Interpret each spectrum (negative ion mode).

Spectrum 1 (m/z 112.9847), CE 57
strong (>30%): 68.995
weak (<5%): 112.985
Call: Likely Trifluoroacetic acid, O=C(O)C(F)(F)F (C2HF3O2, [M-H]-). This scan alone may not settle the call. Retention time: 2.3 min.
Annotated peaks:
- 68.995: CF3-
- 112.985: C2F3O2- precursor
Possible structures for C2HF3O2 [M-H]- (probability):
- Trifluoroacetic acid, O=C(O)C(F)(F)F (78%)
- not listed (22%)

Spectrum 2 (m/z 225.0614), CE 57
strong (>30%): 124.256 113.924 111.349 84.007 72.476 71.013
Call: Tentative composition C7H13O8-. Some main peaks are unassigned, so the spectrum may be mixed. Retention time: 2.4 min.

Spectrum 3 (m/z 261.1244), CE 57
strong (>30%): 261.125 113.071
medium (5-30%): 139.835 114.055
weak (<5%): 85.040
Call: Tentative composition C14H17N2O3-. Retention time: 2.3 min.
Annotated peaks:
- 85.040: C3H5N2O-
- 113.071: C5H9N2O-
- 114.055: C5H8NO2-
- 261.125: C14H17N2O3- precursor

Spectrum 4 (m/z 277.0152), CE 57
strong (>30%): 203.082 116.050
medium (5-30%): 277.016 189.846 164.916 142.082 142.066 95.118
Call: No annotation. Retention time: 2.3 min.

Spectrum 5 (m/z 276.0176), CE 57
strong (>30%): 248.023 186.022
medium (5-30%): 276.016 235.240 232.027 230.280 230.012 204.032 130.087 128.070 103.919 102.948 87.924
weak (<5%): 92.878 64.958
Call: Tentative composition C9H10NO7S-. Retention time: 2.4 min.
Annotated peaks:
- 128.070: C6H10NO2-
- 186.022: C7H8NO3S-
- 204.032: C7H10NO4S-
- 230.012: C8H8NO5S-
- 232.027: C8H10NO5S-
- 248.023: C8H10NO6S-
- 276.016: C9H10NO7S- precursor

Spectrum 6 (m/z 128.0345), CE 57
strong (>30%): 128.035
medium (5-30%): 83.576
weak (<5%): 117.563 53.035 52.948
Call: The ion is C5H6NO3-. Possibly formed in the source. Retention time: 2.3 min.

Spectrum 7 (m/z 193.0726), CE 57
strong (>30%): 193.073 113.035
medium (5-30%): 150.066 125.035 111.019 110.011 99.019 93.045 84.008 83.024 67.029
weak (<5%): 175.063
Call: [M-H]- of C8H10N4O2; a weak lead is Cyclo(-Gly-His), O=C1CNC(=O)C(Cc2cnc[nH]2)N1 or something close to it. Retention time: 2.4 min.
Annotated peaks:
- 67.029: C3H3N2-
- 83.024: C3H3N2O-
- 84.008: C3H2NO2-
- 93.045: C5H5N2-
- 99.019: C3H3N2O2-
- 111.019: C4H3N2O2-
- 113.035: C4H5N2O2-
- 125.035: C5H5N2O2-
- 150.066: C7H8N3O-
- 175.063: C8H7N4O-
- 193.073: C8H9N4O2- precursor
Possible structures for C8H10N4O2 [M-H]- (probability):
- Cyclo(-Gly-His), O=C1CNC(=O)C(Cc2cnc[nH]2)N1 (65%)
- not listed (35%)

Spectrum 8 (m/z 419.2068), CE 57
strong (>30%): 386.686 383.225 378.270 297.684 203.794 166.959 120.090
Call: The ion is C18H32ClN4O5-. Another ion of the same compound would help confirm this. Some main peaks are unassigned, so the spectrum may be mixed. Retention time: 2.3 min.

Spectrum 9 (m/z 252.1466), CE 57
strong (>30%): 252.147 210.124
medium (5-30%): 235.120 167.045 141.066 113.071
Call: [M-H]- of C11H19N5O2; a weak lead is Verpacamide A, NC(N)=NCCCC1NC(=O)C2CCCN2C1=O or something close to it. Retention time: 2.3 min.
Annotated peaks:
- 113.071: C5H9N2O-
- 141.066: C6H9N2O2-
- 210.124: C10H16N3O2-
- 235.120: C11H15N4O2-
- 252.147: C11H18N5O2- precursor
Possible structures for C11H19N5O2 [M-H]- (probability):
- Verpacamide A, NC(N)=NCCCC1NC(=O)C2CCCN2C1=O (62%)
- not listed (38%)

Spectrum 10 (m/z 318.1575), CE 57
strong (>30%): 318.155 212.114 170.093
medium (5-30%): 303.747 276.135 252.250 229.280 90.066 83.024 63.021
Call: Likely N=C(N)NCCCC1NC(=O)C(Cc2ccc(O)cc2)NC1=O or a close isomer (C15H21N5O3, [M-H]-). Retention time: 2.4 min.
Annotated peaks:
- 83.024: C3H3N2O-
- 170.093: C7H12N3O2-
- 212.114: C8H14N5O2-
- 276.135: C14H18N3O3-
- 318.155: C15H20N5O3- precursor
Possible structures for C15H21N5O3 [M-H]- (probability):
- N=C(N)NCCCC1NC(=O)C(Cc2ccc(O)cc2)NC1=O (76%)
- not listed (24%)

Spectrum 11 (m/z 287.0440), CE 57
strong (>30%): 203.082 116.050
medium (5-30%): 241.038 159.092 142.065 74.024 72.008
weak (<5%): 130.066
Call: Ranked ion formulas (unconfirmed): C11H12ClN2O5- (91% of fragment height). Neutral losses: CH2O2 to 241.038. Retention time: 2.3 min.

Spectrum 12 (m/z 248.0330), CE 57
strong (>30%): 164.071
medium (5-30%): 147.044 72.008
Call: Ranked ion formulas (unconfirmed): C9H11ClNO5- (83% of fragment height). Retention time: 2.3 min.

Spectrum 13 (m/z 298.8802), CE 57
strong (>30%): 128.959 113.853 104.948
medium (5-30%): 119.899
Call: Likely inorganic or metal-containing ion. The spectrum may be mixed. Retention time: 2.3 min.

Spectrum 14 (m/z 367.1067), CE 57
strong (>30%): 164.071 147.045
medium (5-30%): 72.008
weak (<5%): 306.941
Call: Tentative composition C17H19O9-. This scan alone may not settle the call. Some main peaks are unassigned, so the spectrum may be mixed. Retention time: 2.3 min.

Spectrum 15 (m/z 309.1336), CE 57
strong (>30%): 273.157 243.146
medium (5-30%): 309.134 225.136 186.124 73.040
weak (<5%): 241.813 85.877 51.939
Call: Ion C11H22ClN4O4-, likely [M+Cl]- of C11H22N4O4; structure open. Retention time: 2.4 min.
Annotated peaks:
- 73.040: C2H5N2O-
- 186.124: C8H16N3O2-
- 243.146: C10H19N4O3-
- 273.157: C11H21N4O4-
- 309.134: C11H22ClN4O4- precursor
Possible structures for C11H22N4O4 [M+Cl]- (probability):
- CC(C)CC(NC(=O)C(N)CO)C(=O)NCC(N)=O (15%)
- CCC(C)C(NC(=O)C(N)CO)C(=O)NCC(N)=O (in silico) (6%)
- not listed (79%)

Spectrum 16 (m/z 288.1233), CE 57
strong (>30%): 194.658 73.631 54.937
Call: The ion is C11H19ClN5O2-. Another ion of the same compound would help confirm this. Some main peaks are unassigned, so the spectrum may be mixed. Retention time: 2.2 min.

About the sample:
Mass spectrometer: Thermo Q Exactive HF hybrid Orbitrap
Treatment: Midazolamhydrochloride
Material: bacterial growth medium
Medium: Brain Heart Infusion
Dose: 20 µM
Run type: medium control
Sample metadata: sample source: bacterial growth media
Title: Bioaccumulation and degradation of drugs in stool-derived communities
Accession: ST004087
